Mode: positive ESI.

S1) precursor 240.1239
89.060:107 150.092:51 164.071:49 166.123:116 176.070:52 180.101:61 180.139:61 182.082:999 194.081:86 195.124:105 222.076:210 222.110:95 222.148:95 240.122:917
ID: Likely CC(CO)NC(Cc1ccc(O)cc1)C(=O)O or a close isomer (C12H17NO4, [M+H]+). (p = 0.73). Elutes at 1.0 min.
Peak assignments: 240.122 = C12H18NO4+ (precursor); 182.082 = C9H12NO3+ (loss of C3H6O); 176.070 = C10H10NO2+ (loss of C2H8O2); 166.123 = C10H16NO+ (loss of C2H2O3); 164.071 = C9H10NO2+ (loss of C3H8O2); 150.092 = C9H12NO+ (loss of C3H6O3); 89.060 = C4H9O2+
Structure candidates for C12H17NO4 [M+H]+, most likely first: 0.16 CC(CO)NC(Cc1ccc(O)cc1)C(=O)O; 0.03 3-(4-hydroxyphenyl)-2-(2-hydroxypropylamino)propanoic acid, CC(O)CNC(Cc1ccc(O)cc1)C(=O)O; 0.81 other

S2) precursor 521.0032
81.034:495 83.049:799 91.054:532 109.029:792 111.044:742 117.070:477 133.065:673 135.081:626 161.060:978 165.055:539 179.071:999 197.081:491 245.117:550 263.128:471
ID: Fragments with one fitting formula: 135.081 C9H11O+, 117.070 C9H9+, 111.044 C6H7O2+, 109.029 C6H5O2+, 91.054 C7H7+, 83.049 C5H7O+, 81.034 C5H5O+. Elutes at 3.8 min.

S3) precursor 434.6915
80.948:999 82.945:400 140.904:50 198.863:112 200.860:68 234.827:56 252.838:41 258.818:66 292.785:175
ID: Likely inorganic or metal-containing ion. (p = 0.80). Elutes at 0.7 min.

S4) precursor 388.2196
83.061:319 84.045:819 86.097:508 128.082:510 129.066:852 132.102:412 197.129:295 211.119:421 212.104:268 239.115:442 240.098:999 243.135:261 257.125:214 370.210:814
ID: Tentatively Gln-Gln-Ile, CCC(C)C(NC(=O)C(CCC(N)=O)NC(=O)C(N)CCC(N)=O)C(=O)O or a related isomer (C16H29N5O6, [M+H]+). (p = 0.51). Elutes at 2.1 min.
Peak assignments: 370.210 = C16H28N5O5+ (loss of H2O); 257.125 = C10H17N4O4+; 243.135 = C11H19N2O4+; 240.098 = C10H14N3O4+; 239.115 = C10H15N4O3+; 212.104 = C9H14N3O3+; 211.119 = C9H15N4O2+; 197.129 = C10H17N2O2+; 132.102 = C6H14NO2+; 129.066 = C5H9N2O2+; 128.082 = C5H10N3O+; 86.097 = C5H12N+; 84.045 = C4H6NO+; 83.061 = C4H7N2+
Structure candidates for C16H29N5O6 [M+H]+, most likely first: 0.28 Gln-Gln-Leu, CC(C)CC(NC(=O)C(CCC(N)=O)NC(=O)C(N)CCC(N)=O)C(=O)O; 0.15 Gln-Gln-Ile, CCC(C)C(NC(=O)C(CCC(N)=O)NC(=O)C(N)CCC(N)=O)C(=O)O; 0.57 other

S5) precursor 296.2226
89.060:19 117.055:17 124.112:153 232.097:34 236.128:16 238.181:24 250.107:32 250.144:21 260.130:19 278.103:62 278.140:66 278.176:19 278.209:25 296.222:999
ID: Ion formula C17H30NO3+; adduct and structure open. Elutes at 4.2 min.

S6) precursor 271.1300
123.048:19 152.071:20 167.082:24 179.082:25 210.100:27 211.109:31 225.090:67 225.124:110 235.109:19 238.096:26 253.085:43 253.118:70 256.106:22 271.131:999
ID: Losses from the precursor: 2 H2O to 235.109, CH2O2 to 225.124, C2H4O2 to 211.109. Fragments with one fitting formula: 167.082 C8H11N2O2+, 152.071 C8H10NO2+. Elutes at 0.9 min.

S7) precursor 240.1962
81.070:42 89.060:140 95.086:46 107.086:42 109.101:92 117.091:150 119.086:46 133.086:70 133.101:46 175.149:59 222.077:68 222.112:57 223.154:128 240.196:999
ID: Tentative composition C14H26NO2+. (p = 0.89). Elutes at 3.5 min.
Peak assignments: 240.196 = C14H26NO2+ (precursor); 175.149 = C13H19+ (loss of CH7NO2); 119.086 = C9H11+; 117.091 = C6H13O2+; 109.101 = C8H13+; 107.086 = C8H11+; 95.086 = C7H11+; 81.070 = C6H9+

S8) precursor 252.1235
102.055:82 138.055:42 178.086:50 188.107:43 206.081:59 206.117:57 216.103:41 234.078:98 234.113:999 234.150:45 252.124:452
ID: Likely formula C13H17NO4 ([M+H]+, ion C13H18NO4+). (p = 0.89). Elutes at 2.4 min.
Peak assignments: 252.124 = C13H18NO4+ (precursor); 234.113 = C13H16NO3+ (loss of H2O); 216.103 = C13H14NO2+ (loss of 2 H2O); 206.081 = C11H12NO3+ (loss of C2H6O); 188.107 = C12H14NO+ (loss of CH2O2 + H2O); 178.086 = C10H12NO2+ (loss of C3H6O2); 138.055 = C7H8NO2+; 102.055 = C4H8NO2+

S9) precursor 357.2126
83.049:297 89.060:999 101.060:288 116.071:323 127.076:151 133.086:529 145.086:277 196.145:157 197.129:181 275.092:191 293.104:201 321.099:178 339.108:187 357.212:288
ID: Likely formula C15H32O9 ([M+H]+, ion C15H33O9+). (p = 0.71). Elutes at 3.0 min.
Peak assignments: 357.212 = C15H33O9+ (precursor); 145.086 = C7H13O3+; 133.086 = C6H13O3+; 127.076 = C7H11O2+; 101.060 = C5H9O2+; 89.060 = C4H9O2+; 83.049 = C5H7O+
Structure candidates for C15H32O9 [M+H]+, most likely first: 0.14 OCCOCCOCC(COCCOCCO)OCCOCCO; 0.05 CC(O)C(O)C(CO)OCCOCCOCCOCCOCCO; 0.04 COCC(O)COCC(COCC(COCC(O)CO)OC)OC; 0.04 1,3-bis[2-[2-(2-hydroxyethoxy)ethoxy]ethoxy]propan-2-ol, OCCOCCOCCOCC(O)COCCOCCOCCO; 0.73 other

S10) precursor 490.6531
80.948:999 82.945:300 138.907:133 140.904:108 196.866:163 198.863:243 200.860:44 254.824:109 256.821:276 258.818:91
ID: Likely inorganic or metal-containing ion. (p = 0.80). Elutes at 0.7 min.

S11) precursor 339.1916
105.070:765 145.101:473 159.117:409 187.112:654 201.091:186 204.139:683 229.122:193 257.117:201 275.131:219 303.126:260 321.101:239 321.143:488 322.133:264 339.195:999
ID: Fragments with one fitting formula: 159.117 C12H15+, 145.101 C11H13+, 105.070 C8H9+. Tentative formulas, best first: C17H27N2O5+ (score 0.20, explains 63%). Elutes at 3.7 min.

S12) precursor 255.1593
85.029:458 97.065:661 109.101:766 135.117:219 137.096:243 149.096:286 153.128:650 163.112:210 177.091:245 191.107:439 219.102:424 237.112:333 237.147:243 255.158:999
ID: Losses from the precursor: C6H10O4 to 109.101. Tentative formulas, best first: C14H23O4+ (score 0.88, explains 77%). Assuming C14H23O4+: fragments: 191.107 C12H15O2+, 177.091 C11H13O2+, 163.112 C11H15O+, 153.128 C10H17O+, 149.096 C10H13O+, 137.096 C9H13O+, 135.117 C10H15+, 109.101 C8H13+, 97.065 C6H9O+, 85.029 C4H5O2+. Elutes at 3.9 min.

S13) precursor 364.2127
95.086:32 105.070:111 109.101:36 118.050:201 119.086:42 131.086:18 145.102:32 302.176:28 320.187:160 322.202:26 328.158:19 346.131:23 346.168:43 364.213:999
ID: Losses from the precursor: C2H2O to 322.202. Tentative formulas, best first: C20H30NO5+ (score 0.69, explains 77%). Assuming C20H30NO5+: peaks explained: 322.202 C18H28NO4+, 320.187 C18H26NO4+, 302.176 C18H24NO3+, 145.102 C11H13+, 131.086 C10H11+, 119.086 C9H11+, 118.050 C4H8NO3+, 109.101 C8H13+, 105.070 C8H9+, 95.086 C7H11+. Elutes at 5.1 min.

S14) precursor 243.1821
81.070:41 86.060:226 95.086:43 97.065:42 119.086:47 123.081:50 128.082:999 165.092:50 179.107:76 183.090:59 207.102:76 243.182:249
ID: Tentative formulas, best first: C11H23N4O2+ (score 0.74, explains 66%). If right, neutral C11H22N4O2, [M+H]+. Assuming C11H23N4O2+: assigned ions: 128.082 C5H10N3O+, 123.081 C8H11O+, 119.086 C9H11+, 97.065 C6H9O+, 95.086 C7H11+, 86.060 C4H8NO+, 81.070 C6H9+. Elutes at 4.8 min.

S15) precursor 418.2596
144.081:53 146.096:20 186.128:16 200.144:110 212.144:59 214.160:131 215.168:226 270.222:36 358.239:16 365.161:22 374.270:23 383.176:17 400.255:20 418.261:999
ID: Likely formula C24H35NO5 ([M+H]+, ion C24H36NO5+). (p = 0.77). Elutes at 5.2 min.
Peak assignments: 418.261 = C24H36NO5+ (precursor); 374.270 = C23H36NO3+ (loss of CO2); 358.239 = C22H32NO3+ (loss of C2H4O2); 270.222 = C19H28N+; 215.168 = C15H21N+•; 214.160 = C15H20N+; 212.144 = C15H18N+; 200.144 = C14H18N+; 186.128 = C13H16N+; 146.096 = C10H12N+; 144.081 = C10H10N+

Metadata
Source given for the study: environmental samples
Mass spectrometer: Q Exactive
Material: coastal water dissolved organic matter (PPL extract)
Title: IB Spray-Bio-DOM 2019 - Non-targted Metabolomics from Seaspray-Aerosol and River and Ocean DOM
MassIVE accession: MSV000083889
